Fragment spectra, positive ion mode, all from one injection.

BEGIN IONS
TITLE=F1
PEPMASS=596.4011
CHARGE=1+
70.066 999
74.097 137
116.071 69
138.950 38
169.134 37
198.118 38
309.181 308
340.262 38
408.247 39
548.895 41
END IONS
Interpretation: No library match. Formula: undetermined. Low-mass fragments fit 116.071 C5H10NO2+, 74.097 C4H12N+. Observed at 218 s.

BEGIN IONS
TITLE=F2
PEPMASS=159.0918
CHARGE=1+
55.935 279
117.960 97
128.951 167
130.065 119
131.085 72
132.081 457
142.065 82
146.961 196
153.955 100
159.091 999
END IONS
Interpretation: Ion formula C10H11N2+; adduct and structure open. Observed at 214 s.

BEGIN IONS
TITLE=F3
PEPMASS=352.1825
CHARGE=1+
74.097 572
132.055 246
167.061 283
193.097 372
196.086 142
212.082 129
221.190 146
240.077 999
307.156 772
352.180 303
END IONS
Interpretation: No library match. Formula: undetermined. Low-mass fragments fit 74.097 C4H12N+. Observed at 224 s.

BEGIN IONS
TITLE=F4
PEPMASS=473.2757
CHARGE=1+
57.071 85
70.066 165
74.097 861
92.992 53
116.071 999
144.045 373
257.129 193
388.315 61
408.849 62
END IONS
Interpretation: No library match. Formula: undetermined. Low-mass fragments fit 116.071 C5H10NO2+, 70.066 C4H8N+. Observed at 214 s.

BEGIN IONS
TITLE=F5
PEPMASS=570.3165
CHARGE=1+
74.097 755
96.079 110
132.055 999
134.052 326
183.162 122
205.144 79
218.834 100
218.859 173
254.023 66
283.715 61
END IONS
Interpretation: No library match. Formula: undetermined. Low-mass fragments fit 74.097 C4H12N+. Observed at 222 s.

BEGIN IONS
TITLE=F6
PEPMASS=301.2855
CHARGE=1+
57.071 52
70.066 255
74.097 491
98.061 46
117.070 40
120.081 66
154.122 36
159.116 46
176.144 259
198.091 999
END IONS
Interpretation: Tentative composition C17H37N2O2+. A better scan would help confirm this. Much of the strong signal is not assigned to this ion. Observed at 222 s.

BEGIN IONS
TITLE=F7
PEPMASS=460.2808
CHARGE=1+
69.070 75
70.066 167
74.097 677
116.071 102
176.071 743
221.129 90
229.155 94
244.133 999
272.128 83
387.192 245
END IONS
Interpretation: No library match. Formula: undetermined. Low-mass fragments fit 116.071 C5H10NO2+, 70.066 C4H8N+, 69.070 C5H9+. Observed at 223 s.

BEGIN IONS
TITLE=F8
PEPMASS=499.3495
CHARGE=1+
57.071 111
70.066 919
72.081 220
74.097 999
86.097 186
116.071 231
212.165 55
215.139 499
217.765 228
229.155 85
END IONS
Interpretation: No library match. Formula: undetermined. Low-mass fragments fit 116.071 C5H10NO2+, 86.097 C5H12N+, 72.081 C4H10N+. Observed at 219 s.

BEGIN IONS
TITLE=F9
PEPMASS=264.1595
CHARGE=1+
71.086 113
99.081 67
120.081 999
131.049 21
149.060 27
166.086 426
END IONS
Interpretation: [M+H]+ of C15H21NO3; a weak lead is 2-(4-methylpentanoylamino)-3-phenylpropanoic acid, CC(C)CCC(=O)NC(Cc1ccccc1)C(=O)O or something close to it. Likely class: Carboxylic acids and derivatives. (p = 0.51). Observed at 217 s.
Peak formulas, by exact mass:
- m/z 71.086 C5H11+ (loss of C10H11NO3)
- m/z 99.081 C6H11O+ (loss of C9H11NO2)
- m/z 120.081 C8H10N+ (loss of C7H12O3)
- m/z 166.086 C9H12NO2+ (loss of C6H10O)
Candidates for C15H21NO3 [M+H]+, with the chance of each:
- Phe-C6:0, CCCCCC(=O)NC(Cc1ccccc1)C(=O)O (0.10)
- 2-(4-methylpentanoylamino)-3-phenylpropanoic acid, CC(C)CCC(=O)NC(Cc1ccccc1)C(=O)O (0.07)
- none of these (0.83)

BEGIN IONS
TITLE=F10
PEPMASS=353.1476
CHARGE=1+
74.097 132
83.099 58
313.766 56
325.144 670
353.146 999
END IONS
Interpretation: Ion formula C18H22N2NaO4+; adduct and structure open. Another ion of the same compound would help confirm this. Observed at 215 s.

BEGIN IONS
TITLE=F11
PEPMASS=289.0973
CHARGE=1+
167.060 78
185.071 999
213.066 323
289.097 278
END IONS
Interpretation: Tentatively Eudistomin y1, O=C(c1ccc(O)cc1)c1nccc2c1[nH]c1ccccc12 (C18H12N2O2, [M+H]+). (p = 0.54). Observed at 231 s.
Peak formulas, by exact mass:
- m/z 167.060 C11H7N2+ (loss of C7H6O2)
- m/z 185.071 C11H9N2O+ (loss of C7H4O)
- m/z 213.066 C12H9N2O2+ (loss of C6H4)
- m/z 289.097 precursor
Candidates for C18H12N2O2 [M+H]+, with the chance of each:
- Eudistomin y1, O=C(c1ccc(O)cc1)c1nccc2c1[nH]c1ccccc12 (0.54)
- none of these (0.46)

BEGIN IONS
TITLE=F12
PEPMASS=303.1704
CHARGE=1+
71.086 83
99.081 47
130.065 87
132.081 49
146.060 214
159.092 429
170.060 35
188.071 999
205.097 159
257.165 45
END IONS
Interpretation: C17H23N2O3+; most likely C17H22N2O3 as [M+H]+. No structure assigned. Likely class: Carboxylic acids and derivatives. (p = 1.00). Observed at 215 s.
Peak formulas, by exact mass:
- m/z 71.086 C5H11+
- m/z 99.081 C6H11O+
- m/z 130.065 C9H8N+ (loss of C8H15NO3)
- m/z 132.081 C9H10N+ (loss of C8H13NO3)
- m/z 146.060 C9H8NO+ (loss of C8H15NO2)
- m/z 159.092 C10H11N2+ (loss of C7H12O3)
- m/z 188.071 C11H10NO2+ (loss of C6H13NO)
- m/z 205.097 C11H13N2O2+ (loss of C6H10O)
- m/z 257.165 C16H21N2O+ (loss of CH2O2)
Candidates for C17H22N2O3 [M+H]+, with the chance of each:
- 2-(hexanoylamino)-3-(1H-indol-3-yl)propanoic acid, CCCCCC(=O)NC(Cc1c[nH]c2ccccc12)C(=O)O (in silico) (0.09)
- 3-(1H-indol-3-yl)-2-(3-methylpentanoylamino)propanoic acid, CCC(C)CC(=O)NC(Cc1c[nH]c2ccccc12)C(=O)O (0.08)
- CC(C)C(C)C(=O)NC(Cc1c[nH]c2ccccc12)C(=O)O (0.07)
- none of these (0.76)

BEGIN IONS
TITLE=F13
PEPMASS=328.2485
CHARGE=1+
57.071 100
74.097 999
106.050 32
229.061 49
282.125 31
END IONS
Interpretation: A weak lead: FA 15:1 amide of serine, C18H33NO4, [M+H]+. (p = 0.57). Observed at 232 s.
Peak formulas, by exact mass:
- m/z 57.071 C4H9+
- m/z 74.097 C4H12N+

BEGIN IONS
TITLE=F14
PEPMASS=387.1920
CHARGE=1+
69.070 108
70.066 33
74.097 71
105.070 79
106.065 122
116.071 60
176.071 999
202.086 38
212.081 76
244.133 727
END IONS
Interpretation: Tentative composition C21H27N2O5+. (p = 0.66). Observed at 222 s.
Peak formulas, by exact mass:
- m/z 69.070 C5H9+
- m/z 74.097 C4H12N+
- m/z 105.070 C8H9+
- m/z 106.065 C7H8N+
- m/z 116.071 C5H10NO2+
- m/z 176.071 C10H10NO2+
- m/z 244.133 C15H18NO2+ (loss of C6H9NO3)

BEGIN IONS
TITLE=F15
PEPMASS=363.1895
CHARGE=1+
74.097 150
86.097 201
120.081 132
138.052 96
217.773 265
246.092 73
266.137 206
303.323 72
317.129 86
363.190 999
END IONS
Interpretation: C17H28N2NaO5+; most likely C17H28N2O5 as [M+Na]+. No structure assigned. Likely class: Carboxylic acids and derivatives. (p = 0.93). Observed at 226 s.
Peak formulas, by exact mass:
- m/z 74.097 C4H12N+
- m/z 86.097 C5H12N+
- m/z 120.081 C8H10N+
- m/z 266.137 C12H21NNaO4+ (loss of C5H7NO)
- m/z 363.190 precursor

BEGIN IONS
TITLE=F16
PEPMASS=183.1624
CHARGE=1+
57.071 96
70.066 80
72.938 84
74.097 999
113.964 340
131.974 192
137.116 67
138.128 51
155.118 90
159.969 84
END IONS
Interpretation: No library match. Formula: undetermined. Low-mass fragments fit 138.128 C9H16N+. Observed at 223 s.

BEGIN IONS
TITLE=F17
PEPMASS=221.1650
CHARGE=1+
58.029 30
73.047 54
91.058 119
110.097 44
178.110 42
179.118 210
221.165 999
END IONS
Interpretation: C13H21N2O+; most likely C13H20N2O as [M+H]+. No structure assigned. (p = 0.72). Observed at 225 s.
Peak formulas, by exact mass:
- m/z 58.029 C2H4NO+ (loss of C11H17N)
- m/z 110.097 C7H12N+ (loss of C6H9NO)
- m/z 178.110 C10H14N2O+•
- m/z 179.118 C10H15N2O+ (loss of C3H6)
- m/z 221.165 precursor
Candidates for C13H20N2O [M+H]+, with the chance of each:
- 4-(4-propan-2-yl-1-piperazinyl)phenol, CC(C)N1CCN(c2ccc(O)cc2)CC1 (0.12)
- none of these (0.88)

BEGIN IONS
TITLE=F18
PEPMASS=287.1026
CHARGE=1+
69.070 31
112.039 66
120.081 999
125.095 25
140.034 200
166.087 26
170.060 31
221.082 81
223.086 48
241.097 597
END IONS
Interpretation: Tentatively O=C(NC(Cc1ccccc1)C(=O)O)c1ncccc1O (C15H14N2O4, [M+H]+). Likely class: Carboxylic acids and derivatives. (p = 0.68). Observed at 223 s.
Peak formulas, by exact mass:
- m/z 112.039 C5H6NO2+ (loss of C10H9NO2)
- m/z 120.081 C8H10N+ (loss of C7H5NO4)
- m/z 140.034 C6H6NO3+ (loss of C9H9NO)
- m/z 221.082 C12H13O4+ (loss of C3H2N2)
- m/z 223.086 C14H11N2O+ (loss of CH2O2 + H2O)
- m/z 241.097 C14H13N2O2+ (loss of CH2O2)
Candidates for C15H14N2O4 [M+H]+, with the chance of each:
- O=C(NC(Cc1ccccc1)C(=O)O)c1ncccc1O (0.68)
- none of these (0.32)

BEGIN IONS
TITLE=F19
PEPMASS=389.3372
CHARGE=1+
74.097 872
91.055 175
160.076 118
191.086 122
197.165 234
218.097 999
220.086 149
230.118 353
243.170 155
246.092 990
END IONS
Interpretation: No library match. Formula: undetermined. Low-mass fragments fit 91.055 C7H7+. Observed at 221 s.

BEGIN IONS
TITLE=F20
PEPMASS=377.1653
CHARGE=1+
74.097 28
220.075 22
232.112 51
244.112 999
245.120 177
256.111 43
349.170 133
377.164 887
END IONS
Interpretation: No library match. Tentative formulas, best first: C26H21N2O+ (score 0.80, explains 75%). If right, neutral C26H20N2O, [M+H]+. If C26H21N2O+: fragments: 349.170 C25H21N2+, 244.112 C18H14N+, 232.112 C17H14N+. Neutral losses: CO to 349.170. Observed at 220 s.

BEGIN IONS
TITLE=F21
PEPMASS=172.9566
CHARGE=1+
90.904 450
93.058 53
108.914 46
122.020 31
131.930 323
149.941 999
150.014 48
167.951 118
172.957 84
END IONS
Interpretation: Reads as inorganic or metal-containing ion. (p = 0.80). Observed at 223 s.

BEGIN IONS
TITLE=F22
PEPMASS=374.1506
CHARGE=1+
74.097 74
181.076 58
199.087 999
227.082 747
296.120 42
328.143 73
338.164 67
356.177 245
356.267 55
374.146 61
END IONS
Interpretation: [M+H]+ of C22H19N3O3, probably Cc1nc(C(=O)NC(Cc2ccccc2)C(=O)O)cc2c1[nH]c1ccccc12. (p = 0.71). Observed at 230 s.
Peak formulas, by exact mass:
- m/z 181.076 C12H9N2+ (*c1cc2c([nH]c3ccccc32)c(C)n1)
- m/z 199.087 C12H11N2O+ (loss of C10H9NO2)
- m/z 227.082 C13H11N2O2+ (loss of C9H9NO)
Candidates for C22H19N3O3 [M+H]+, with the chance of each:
- Cc1nc(C(=O)NC(Cc2ccccc2)C(=O)O)cc2c1[nH]c1ccccc12 (0.71)
- none of these (0.29)

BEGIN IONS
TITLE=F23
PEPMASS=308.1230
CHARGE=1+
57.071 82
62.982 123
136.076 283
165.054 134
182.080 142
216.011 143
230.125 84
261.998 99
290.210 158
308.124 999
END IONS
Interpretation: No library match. Formula: undetermined. Low-mass fragments fit 136.076 C8H10NO+. Observed at 218 s.

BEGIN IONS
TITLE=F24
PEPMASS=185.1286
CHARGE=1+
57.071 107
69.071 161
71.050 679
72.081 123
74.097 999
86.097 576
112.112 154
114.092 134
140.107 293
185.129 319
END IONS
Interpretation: C9H17N2O2+; most likely C9H16N2O2 as [M+H]+. No structure assigned. Likely class: Carboxylic acids and derivatives. (p = 0.78). Observed at 224 s.
Peak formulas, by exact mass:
- m/z 57.071 C4H9+ (loss of C5H8N2O2)
- m/z 69.071 C5H9+ (loss of C4H8N2O2)
- m/z 71.050 C4H7O+ (loss of C5H10N2O)
- m/z 72.081 C4H10N+ (loss of C5H7NO2)
- m/z 74.097 C4H12N+ (loss of C5H5NO2)
- m/z 86.097 C5H12N+ (loss of C4H5NO2)
- m/z 112.112 C7H14N+ (loss of C2H3NO2)
- m/z 114.092 C6H12NO+ (loss of C3H5NO)
- m/z 140.107 C8H14NO+ (loss of CH3NO)
- m/z 185.129 precursor

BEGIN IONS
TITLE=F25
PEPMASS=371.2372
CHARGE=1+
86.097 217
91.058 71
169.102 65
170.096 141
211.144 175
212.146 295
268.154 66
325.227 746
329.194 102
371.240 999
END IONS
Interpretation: Tentative composition C18H32N3O5+. What was isolated is the M+1 isotope of that ion. Observed at 226 s.

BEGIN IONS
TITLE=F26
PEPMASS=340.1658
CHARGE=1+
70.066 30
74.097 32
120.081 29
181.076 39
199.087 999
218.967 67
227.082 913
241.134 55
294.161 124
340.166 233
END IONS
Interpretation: [M+H]+ of C19H21N3O3; a weak lead is Cc1nc(C(=O)NC(CC(C)C)C(=O)O)cc2c1[nH]c1ccccc12 or something close to it. Likely class: Harmala alkaloids. (p = 0.51). Observed at 220 s.
Peak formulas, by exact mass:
- m/z 199.087 C12H11N2O+ (loss of C7H11NO2)
- m/z 227.082 C13H11N2O2+ (loss of C6H11NO)
- m/z 241.134 C15H17N2O+ (loss of C4H5NO2)
- m/z 294.161 C18H20N3O+ (loss of CH2O2)
- m/z 340.166 precursor
Candidates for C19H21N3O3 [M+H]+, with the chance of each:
- CCC(C)C(NC(=O)c1cc2c([nH]c3ccccc32)c(C)n1)C(=O)O (0.30)
- Cc1nc(C(=O)NC(CC(C)C)C(=O)O)cc2c1[nH]c1ccccc12 (0.30)
- none of these (0.40)

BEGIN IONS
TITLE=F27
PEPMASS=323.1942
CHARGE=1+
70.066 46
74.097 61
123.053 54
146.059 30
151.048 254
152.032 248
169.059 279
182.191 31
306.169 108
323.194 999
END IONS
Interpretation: Tentatively Gln-C10:0, CCCCCCCCCC(=O)NC(CCC(N)=O)C(=O)O (C15H28N2O4, [M+Na]+). Likely class: Carboxylic acids and derivatives. (p = 0.52). Observed at 214 s.
Peak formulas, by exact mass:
- m/z 70.066 C4H8N+
- m/z 74.097 C4H12N+
- m/z 123.053 C4H8N2NaO+
- m/z 146.059 C7H9NNaO+ (loss of C8H19NO3)
- m/z 151.048 C5H8N2NaO2+ (loss of C10H20O2)
- m/z 152.032 C5H7NNaO3+ (loss of C10H21NO)
- m/z 169.059 C5H10N2NaO3+ (loss of C10H18O)
- m/z 182.191 C12H24N+ (loss of C3H4NNaO4)
- m/z 306.169 C15H25NNaO4+ (loss of NH3)
- m/z 323.194 precursor
Candidates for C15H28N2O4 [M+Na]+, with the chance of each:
- Gln-C10:0, CCCCCCCCCC(=O)NC(CCC(N)=O)C(=O)O (0.52)
- none of these (0.48)

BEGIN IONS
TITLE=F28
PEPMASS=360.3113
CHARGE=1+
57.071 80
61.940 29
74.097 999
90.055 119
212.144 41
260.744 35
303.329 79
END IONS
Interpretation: Tentative composition C20H42NO4+. (p = 0.78). Observed at 220 s.
Peak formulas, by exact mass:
- m/z 57.071 C4H9+
- m/z 74.097 C4H12N+
- m/z 90.055 C3H8NO2+

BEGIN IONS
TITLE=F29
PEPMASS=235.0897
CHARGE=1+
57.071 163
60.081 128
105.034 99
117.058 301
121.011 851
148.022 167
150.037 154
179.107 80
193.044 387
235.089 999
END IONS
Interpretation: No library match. Tentative formulas, best first: C12H15N2OS+ (score 0.81, explains 60%). If right, neutral C12H14N2OS, [M+H]+. If C12H15N2OS+: main product ions: 193.044 C9H9N2OS+, 150.037 C8H8NS+, 148.022 C8H6NS+, 121.011 C7H5S+, 105.034 C7H5O+, 60.081 C3H10N+, 57.071 C4H9+. Neutral losses: C3H6 to 193.044. Observed at 225 s.

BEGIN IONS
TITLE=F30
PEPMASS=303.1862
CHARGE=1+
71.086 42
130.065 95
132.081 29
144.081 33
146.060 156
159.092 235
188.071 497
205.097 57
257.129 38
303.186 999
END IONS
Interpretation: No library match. Formula: undetermined. Low-mass fragments fit 159.092 C10H11N2+, 144.081 C10H10N+, 132.081 C9H10N+, 130.065 C9H8N+. Observed at 213 s.

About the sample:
Sample origin: Bacillus subtilis
This injection: treatment: sulfamethoxazole
Title: ChemProp2-Xenobiotic Metabolism
